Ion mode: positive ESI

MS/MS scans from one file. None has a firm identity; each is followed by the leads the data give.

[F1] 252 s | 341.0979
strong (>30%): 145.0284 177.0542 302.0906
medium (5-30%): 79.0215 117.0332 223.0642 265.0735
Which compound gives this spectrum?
Ion formula probably C14H17N2O8+. Estimated probability 0.54.
Peak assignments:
  177.0542: C10H9O3+
  145.0284: C9H5O2+
  117.0332: C8H5O+

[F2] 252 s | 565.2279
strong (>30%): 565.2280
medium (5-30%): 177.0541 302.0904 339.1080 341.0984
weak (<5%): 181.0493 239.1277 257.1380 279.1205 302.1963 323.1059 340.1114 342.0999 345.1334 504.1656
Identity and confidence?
Composition C28H37O12+; not identified further. This scan alone may not settle the call.

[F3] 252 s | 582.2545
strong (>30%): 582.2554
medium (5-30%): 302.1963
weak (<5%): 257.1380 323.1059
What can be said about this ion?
Composition C28H40NO12+; not identified further. This scan alone may not settle the call. Estimated probability 0.98.
Peak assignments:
  582.2554: precursor
  302.1963: C15H28NO5+
  257.1380: C13H21O5+

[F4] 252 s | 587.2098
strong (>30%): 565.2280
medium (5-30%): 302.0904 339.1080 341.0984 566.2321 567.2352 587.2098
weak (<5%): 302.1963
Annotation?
Composition C28H36NaO12+; not identified further. Another ion of the same compound would help confirm this. Much of the strong signal is not assigned to this ion.

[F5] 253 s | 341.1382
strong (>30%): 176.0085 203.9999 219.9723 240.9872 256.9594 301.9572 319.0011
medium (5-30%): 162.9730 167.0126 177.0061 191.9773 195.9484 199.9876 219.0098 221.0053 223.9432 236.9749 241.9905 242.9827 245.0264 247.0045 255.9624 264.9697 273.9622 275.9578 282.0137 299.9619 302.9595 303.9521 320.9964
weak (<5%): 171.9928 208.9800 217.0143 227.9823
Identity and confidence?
Ion formula probably C20H21O5+. This scan alone may not settle the call. Much of the strong signal is not assigned to this ion.

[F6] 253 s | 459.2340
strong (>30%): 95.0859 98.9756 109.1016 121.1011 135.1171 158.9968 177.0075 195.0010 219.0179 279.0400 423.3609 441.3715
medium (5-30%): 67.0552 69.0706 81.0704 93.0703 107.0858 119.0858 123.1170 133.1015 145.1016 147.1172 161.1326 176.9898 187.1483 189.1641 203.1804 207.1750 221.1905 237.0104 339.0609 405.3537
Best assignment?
Fragments with one fitting formula: 161.1326 C12H17+, 147.1172 C11H15+, 145.1016 C11H13+, 135.1171 C10H15+, 133.1015 C10H13+, 123.1170 C9H15+, 121.1011 C9H13+, 119.0858 C9H11+, 109.1016 C8H13+, 107.0858 C8H11+, 95.0859 C7H11+, 93.0703 C7H9+, 81.0704 C6H9+. No confident formula. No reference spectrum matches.

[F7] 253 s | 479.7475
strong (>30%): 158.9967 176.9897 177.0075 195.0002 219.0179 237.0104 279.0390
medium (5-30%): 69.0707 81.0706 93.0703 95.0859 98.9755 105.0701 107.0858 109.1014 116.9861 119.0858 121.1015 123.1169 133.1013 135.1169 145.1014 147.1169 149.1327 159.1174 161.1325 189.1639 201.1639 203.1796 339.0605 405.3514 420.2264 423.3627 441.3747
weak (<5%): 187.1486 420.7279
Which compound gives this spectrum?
Fragments with one fitting formula: 161.1325 C12H17+, 159.1174 C12H15+, 149.1327 C11H17+, 147.1169 C11H15+, 145.1014 C11H13+, 135.1169 C10H15+, 133.1013 C10H13+, 123.1169 C9H15+, 121.1015 C9H13+, 119.0858 C9H11+, 109.1014 C8H13+, 107.0858 C8H11+, 105.0701 C8H9+, 95.0859 C7H11+, 93.0703 C7H9+. No confident formula. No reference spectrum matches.

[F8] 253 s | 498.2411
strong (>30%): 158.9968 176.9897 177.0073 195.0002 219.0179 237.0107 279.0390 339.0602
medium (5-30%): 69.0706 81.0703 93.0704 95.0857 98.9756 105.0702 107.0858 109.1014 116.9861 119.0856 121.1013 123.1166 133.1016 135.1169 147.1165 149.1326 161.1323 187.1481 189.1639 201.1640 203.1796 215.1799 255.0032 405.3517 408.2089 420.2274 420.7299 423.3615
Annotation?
Fragments with one fitting formula: 161.1323 C12H17+, 149.1326 C11H17+, 147.1165 C11H15+, 135.1169 C10H15+, 133.1016 C10H13+, 123.1166 C9H15+, 121.1013 C9H13+, 119.0856 C9H11+, 109.1014 C8H13+, 107.0858 C8H11+, 105.0702 C8H9+, 95.0857 C7H11+, 93.0704 C7H9+, 81.0703 C6H9+. No confident formula. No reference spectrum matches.

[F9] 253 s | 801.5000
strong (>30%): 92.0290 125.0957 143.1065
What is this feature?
Composition C42H73O14+; not identified further. Estimated probability 0.92.
Possible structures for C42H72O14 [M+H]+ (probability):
  Operculinoside C, CC(C)(O)C1CCC(C)(C2C(O)CC3(C)C2CCC2C4(C)CCC(OC5OC(CO)C(O)C(O)C5OC5OC(CO)C(O)C(O)C5O)C(C)(C)C4CCC23C)O1, p=0.10
  something else, p=0.90
Peak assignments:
  143.1065: C8H15O2+
  125.0957: C8H13O+

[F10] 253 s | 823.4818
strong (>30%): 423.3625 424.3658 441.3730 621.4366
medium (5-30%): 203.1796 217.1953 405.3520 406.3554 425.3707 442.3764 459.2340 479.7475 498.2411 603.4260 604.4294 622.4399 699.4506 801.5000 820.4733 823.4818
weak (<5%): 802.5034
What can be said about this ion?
Likely formula C42H72O14 ([M+Na]+, ion C42H72NaO14+). Estimated probability 0.73.
Peak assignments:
  699.4506: C34H67O14+
  621.4366: C36H61O8+
  603.4260: C36H59O7+
  459.2340: C24H36NaO7+
  441.3730: C30H49O2+
  423.3625: C30H47O+
  405.3520: C30H45+
  217.1953: C16H25+
  203.1796: C15H23+

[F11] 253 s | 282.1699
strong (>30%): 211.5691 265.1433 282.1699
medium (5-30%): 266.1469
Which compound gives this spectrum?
Composition C15H24NO4+; not identified further. Another ion of the same compound would help confirm this.

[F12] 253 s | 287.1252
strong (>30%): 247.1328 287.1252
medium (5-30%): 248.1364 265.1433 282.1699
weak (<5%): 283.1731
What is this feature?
Ion formula probably C15H20NaO4+. Estimated probability 0.69.
Peak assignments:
  287.1252: precursor
  247.1328: C15H19O3+ loss of HNaO

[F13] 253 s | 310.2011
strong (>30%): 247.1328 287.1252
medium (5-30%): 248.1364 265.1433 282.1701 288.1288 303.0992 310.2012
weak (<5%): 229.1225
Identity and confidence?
Ion formula probably C17H28NO4+.

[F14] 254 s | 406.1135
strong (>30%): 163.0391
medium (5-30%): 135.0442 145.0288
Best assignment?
Ion formula probably C19H20NO9+. Estimated probability 0.70.
Peak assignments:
  163.0391: C9H7O3+
  145.0288: C9H5O2+
  135.0442: C8H7O2+

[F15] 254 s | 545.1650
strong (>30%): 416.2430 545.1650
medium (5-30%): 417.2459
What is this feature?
Composition C27H29O12+; not identified further. This scan alone may not settle the call.

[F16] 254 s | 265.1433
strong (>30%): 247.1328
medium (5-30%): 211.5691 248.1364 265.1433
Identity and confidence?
Likely formula C15H20O4 ([M+H]+, ion C15H21O4+). Estimated probability 0.76.
Possible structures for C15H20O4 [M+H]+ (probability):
  Gamma-CEHC, Cc1c(O)cc2c(c1C)OC(C)(CCC(=O)O)CC2, p=0.13
  something else, p=0.87
Peak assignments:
  265.1433: precursor
  247.1328: C15H19O3+ loss of H2O
